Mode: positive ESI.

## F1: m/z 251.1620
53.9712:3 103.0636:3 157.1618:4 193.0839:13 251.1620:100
Best ion formula, uncertain: C13H24NaO3+. Retention 2.1 min.
Structure candidates for C13H24O3 [M+Na]+, most likely first: 34% menthyl lactate, CC1CCC(C(C)C)C(OC(=O)C(C)O)C1; 66% not listed
Peak assignments: 193.0839 = C9H14NaO3+; 251.1620 = C13H24NaO3+ precursor

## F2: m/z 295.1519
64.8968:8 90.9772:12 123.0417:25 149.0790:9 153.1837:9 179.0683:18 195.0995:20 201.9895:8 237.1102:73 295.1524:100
Likely formula C14H24O5 ([M+Na]+, ion C14H24NaO5+). Retention 2.0 min.
Structure candidates for C14H24O5 [M+Na]+, most likely first: 5% CC(CC1COC(C)(C)O1)C1OC(C)(C)OC1C=O; 5% CC=CC1OC(C)(C)OC1C(O)C1COC(C)(C)O1; 90% not listed
Peak assignments: 123.0417 = C5H8NaO2+; 179.0683 = C8H12NaO3+; 195.0995 = C9H16NaO3+; 237.1102 = C11H18NaO4+; 295.1524 = C14H24NaO5+ precursor

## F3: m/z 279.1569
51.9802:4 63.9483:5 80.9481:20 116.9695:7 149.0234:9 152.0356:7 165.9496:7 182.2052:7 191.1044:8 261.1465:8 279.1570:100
Best ion formula, uncertain: C14H24NaO4+. Retention 2.1 min.

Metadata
Instrument: Q Exactive
Run type: blank
Method: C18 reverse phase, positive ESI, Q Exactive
Dataset: SD Zoo - Rhino fecal samples 2019
